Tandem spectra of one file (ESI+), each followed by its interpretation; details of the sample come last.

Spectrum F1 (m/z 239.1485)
**dominant (50-100%)** 73.029 [C3H5O2+] 89.060 [C4H9O2+]
**major (15-50%)** 133.086 [C6H13O3+] 195.123 [C8H19O5+ (C2H4O lost)]
**minor (4-15%)** 87.044 [C4H7O2+] 107.070 [C4H11O3+] 151.096 [C6H15O4+ (C4H8O2 lost)] 177.112 [C8H17O4+ (C2H6O2 lost)] 223.117 [C9H19O6+ (CH4 lost)] 239.149 [C10H23O6+ (precursor)]
Best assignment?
[M+H]+ of C10H22O6, probably pentaethylene glycol, OCCOCCOCCOCCOCCO. Class: Organooxygen compounds. (p = 0.88). Observed at 6.5 min.
Structure candidates for C10H22O6 [M+H]+, most likely first: 0.88 pentaethylene glycol, OCCOCCOCCOCCOCCO | 0.12 none of these

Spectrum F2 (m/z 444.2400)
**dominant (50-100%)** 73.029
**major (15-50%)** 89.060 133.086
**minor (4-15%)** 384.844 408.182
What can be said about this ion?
Low-mass fragments fit 89.060 C4H9O2+, 73.029 C3H5O2+. Commonly read as 89.060 (polyethylene glycol unit), though other structures fit. Formula candidates: C22H38NO6S+ 0.14. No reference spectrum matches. Observed at 6.6 min.

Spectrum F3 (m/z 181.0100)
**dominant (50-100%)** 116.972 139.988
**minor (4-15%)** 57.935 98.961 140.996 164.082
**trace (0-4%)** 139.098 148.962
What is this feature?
Likely inorganic or metal-containing ion. This scan alone may not settle the call. (p = 0.76). Observed at 6.6 min.

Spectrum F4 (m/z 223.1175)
**dominant (50-100%)** 73.029 [C3H5O2+] 89.060 [C4H9O2+]
**major (15-50%)** 133.086 [C6H13O3+ (C3H6O3 lost)]
**minor (4-15%)** 107.070 [C4H11O3+] 155.975 164.082 177.956 195.124 [C8H19O5+ (CO lost)] 200.972
What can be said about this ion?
[M+H]+ of C9H18O6; best candidate, uncertain: 2-[2-[2-(2-hydroxyethoxy)ethoxy]ethoxy]ethyl formate, O=COCCOCCOCCOCCO. Class: Carboxylic acids and derivatives. (p = 0.54). Observed at 6.6 min.
Structure candidates for C9H18O6 [M+H]+, most likely first: 0.54 2-[2-[2-(2-hydroxyethoxy)ethoxy]ethoxy]ethyl formate, O=COCCOCCOCCOCCO | 0.46 none of these

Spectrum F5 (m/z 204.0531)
**dominant (50-100%)** 162.043 [C6H9KN3+ (C2H2O lost)]
**major (15-50%)** 139.027 [C4H8KN2O+ (C4H3N lost)]
**minor (4-15%)** 116.952 121.016 [C4H6KN2+ (C4H5NO lost)] 162.103 163.047
**trace (0-4%)** 65.042 100.122 126.055 134.962 138.055 141.846 144.065 178.842
What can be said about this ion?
Likely formula C8H11N3O ([M+K]+, ion C8H11KN3O+). Class: Organonitrogen compounds. Another ion of the same compound would help confirm this. (p = 0.88). Observed at 6.6 min.

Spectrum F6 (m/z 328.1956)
**dominant (50-100%)** 73.029 [C3H5O2+] 89.060 [C4H9O2+] 133.086 [C6H13O3+]
**major (15-50%)** 177.112 [C8H17O4+] 235.895 263.890 283.175 [C12H27O7+ (CH3NO lost)]
**minor (4-15%)** 118.967 205.107 240.873 245.880 264.891 281.900 311.170 [C13H27O8+ (NH3 lost)]
**trace (0-4%)** 87.044 162.043 236.897 239.149
Which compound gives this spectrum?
[M+NH4]+ of C13H26O8, probably O=COCCOCCOCCOCCOCCOCCO. Class: Carboxylic acids and derivatives. (p = 0.74). Observed at 6.6 min.
Structure candidates for C13H26O8 [M+NH4]+, most likely first: 0.74 O=COCCOCCOCCOCCOCCOCCO | 0.26 none of these

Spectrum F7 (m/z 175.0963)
**dominant (50-100%)** 87.044 [C4H7O2+ (C4H8O2 lost)] 151.941
**major (15-50%)** 133.930
**minor (4-15%)** 59.050 [C3H7O+] 92.903 116.972 169.951 175.099
**trace (0-4%)** 69.034 103.050
What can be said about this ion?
Ion formula C8H15O4+; adduct and structure open. This scan alone may not settle the call. (p = 0.92). Observed at 6.6 min.
Structure candidates for C8H14O4 [M+H]+, most likely first: 0.28 Fructone, CCOC(=O)CC1(C)OCCO1 | 0.11 propyl 1,4-dioxane-2-carboxylate, CCCOC(=O)C1COCCO1 | 0.03 propan-2-yl 1,4-dioxane-2-carboxylate, CC(C)OC(=O)C1COCCO1 | 0.58 none of these

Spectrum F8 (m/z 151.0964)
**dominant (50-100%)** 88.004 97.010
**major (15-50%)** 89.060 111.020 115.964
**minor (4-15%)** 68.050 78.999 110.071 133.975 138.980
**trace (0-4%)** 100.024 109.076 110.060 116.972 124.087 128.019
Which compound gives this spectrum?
Ion formula C6H15O4+; adduct and structure open. Much of the strong signal is not assigned to this ion. Observed at 6.6 min.

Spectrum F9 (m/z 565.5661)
**dominant (50-100%)** 282.278 [C18H36NO+] 310.309 [C20H40NO+]
**major (15-50%)** 59.050 [C3H7O+] 281.294 [C18H37N2+] 299.305 [C18H39N2O+] 309.326 [C20H41N2+] 327.337 [C20H43N2O+]
**minor (4-15%)** 57.034 [C3H5O+] 87.044 [C4H7O2+] 117.091 [C6H13O2+] 175.133 282.306 283.282 311.315
**trace (0-4%)** 66.930 108.086 115.076 218.790 233.175
What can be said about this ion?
[M+H]+ of C36H72N2O2; probably N-[2-(hexadecanoylamino)ethyl]octadecanamide, CCCCCCCCCCCCCCCCCC(=O)NCCNC(=O)CCCCCCCCCCCCCCC or a near isomer. Class: Fatty Acyls. (p = 0.78). Observed at 6.6 min.
Structure candidates for C36H72N2O2 [M+H]+, most likely first: 0.78 N-[2-(hexadecanoylamino)ethyl]octadecanamide, CCCCCCCCCCCCCCCCCC(=O)NCCNC(=O)CCCCCCCCCCCCCCC | 0.22 none of these

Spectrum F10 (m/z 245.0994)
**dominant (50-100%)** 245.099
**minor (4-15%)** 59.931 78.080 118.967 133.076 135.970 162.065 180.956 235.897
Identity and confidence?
Ion formula probably C9H18NaO6+. Another ion of the same compound would help confirm this. Observed at 6.7 min.

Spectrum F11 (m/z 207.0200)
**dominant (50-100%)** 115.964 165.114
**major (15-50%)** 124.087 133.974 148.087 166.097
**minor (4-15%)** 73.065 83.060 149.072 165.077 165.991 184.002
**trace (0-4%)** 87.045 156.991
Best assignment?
No formula scored well. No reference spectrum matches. Observed at 6.7 min.

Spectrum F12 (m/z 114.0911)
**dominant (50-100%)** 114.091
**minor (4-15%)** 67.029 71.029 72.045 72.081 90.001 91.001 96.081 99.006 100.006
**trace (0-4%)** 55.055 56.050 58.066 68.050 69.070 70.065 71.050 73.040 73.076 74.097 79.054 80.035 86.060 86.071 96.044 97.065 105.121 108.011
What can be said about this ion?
Likely formula C6H11NO ([M+H]+, ion C6H12NO+). Observed at 6.7 min.

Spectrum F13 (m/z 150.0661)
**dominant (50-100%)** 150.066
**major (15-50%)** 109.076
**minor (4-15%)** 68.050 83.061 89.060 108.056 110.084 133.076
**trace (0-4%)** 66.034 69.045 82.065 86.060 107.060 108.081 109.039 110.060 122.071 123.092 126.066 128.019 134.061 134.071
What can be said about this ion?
Ion formula probably C7H8N3O+. Observed at 6.7 min.

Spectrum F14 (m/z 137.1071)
**dominant (50-100%)** 137.107 [C8H13N2+ (precursor)]
**minor (4-15%)** 95.060 [C5H7N2+ (C3H6 lost)] 109.076 [C6H9N2+ (C2H4 lost)] 111.055
**trace (0-4%)** 56.050 [C3H6N+ (C5H7N lost)] 96.044 96.055 96.081 [C6H10N+ (C2H3N lost)] 97.040 97.076 [C5H9N2+ (C3H4 lost)] 110.060 110.072 119.060 121.076 [C7H9N2+ (CH4 lost)] 122.084
Identity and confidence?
Ion formula C8H13N2+; adduct and structure open. (p = 0.98). Observed at 6.7 min.

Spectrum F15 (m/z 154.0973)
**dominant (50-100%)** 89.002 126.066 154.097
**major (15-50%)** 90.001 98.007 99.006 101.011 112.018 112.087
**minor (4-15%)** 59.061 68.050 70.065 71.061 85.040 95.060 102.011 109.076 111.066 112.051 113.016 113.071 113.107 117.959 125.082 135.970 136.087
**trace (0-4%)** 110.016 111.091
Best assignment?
Likely formula C7H11N3O ([M+H]+, ion C7H12N3O+). Observed at 6.8 min.

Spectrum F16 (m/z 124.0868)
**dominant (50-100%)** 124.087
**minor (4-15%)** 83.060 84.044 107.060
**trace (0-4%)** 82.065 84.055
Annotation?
Ion formula C6H10N3+; adduct and structure open. Observed at 6.8 min.

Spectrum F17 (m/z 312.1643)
**dominant (50-100%)** 73.029 [C3H5O2+] 89.060 [C4H9O2+]
**major (15-50%)** 133.086 [C6H13O3+] 239.148 [C10H23O6+ (C2H3NO2 lost)]
**minor (4-15%)** 87.044 [C4H7O2+] 267.144 [C11H23O7+ (CH3NO lost)]
**trace (0-4%)** 158.164 161.081 241.274 284.186 309.322
Identity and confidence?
Likely formula C12H22O8 ([M+NH4]+, ion C12H26NO8+). Class: Carboxylic acids and derivatives. (p = 0.74). Observed at 6.8 min.
Structure candidates for C12H22O8 [M+NH4]+, most likely first: 0.18 O=COCCOCCOCCOCCOCCOC=O (in silico) | 0.82 none of these

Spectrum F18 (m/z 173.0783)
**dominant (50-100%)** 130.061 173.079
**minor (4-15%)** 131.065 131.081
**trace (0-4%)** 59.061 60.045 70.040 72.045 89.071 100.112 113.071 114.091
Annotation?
Ion formula probably C6H14NaO4+. Another ion of the same compound would help confirm this. Observed at 6.8 min.

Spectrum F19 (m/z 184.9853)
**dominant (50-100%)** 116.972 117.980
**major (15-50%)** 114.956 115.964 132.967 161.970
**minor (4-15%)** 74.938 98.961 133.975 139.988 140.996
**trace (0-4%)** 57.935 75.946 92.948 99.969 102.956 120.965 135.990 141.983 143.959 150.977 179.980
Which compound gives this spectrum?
Likely inorganic or metal-containing ion. (p = 0.80). Observed at 6.8 min.

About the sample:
Source given for the study: environmental samples
Mass spectrometer: Q Exactive
Preparation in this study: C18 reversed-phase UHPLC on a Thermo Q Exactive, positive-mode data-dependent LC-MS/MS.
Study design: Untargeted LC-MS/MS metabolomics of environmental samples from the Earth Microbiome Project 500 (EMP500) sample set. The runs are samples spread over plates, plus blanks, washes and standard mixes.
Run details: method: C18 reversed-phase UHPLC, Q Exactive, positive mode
Data set: EMP 500 Metabolomics
Tags: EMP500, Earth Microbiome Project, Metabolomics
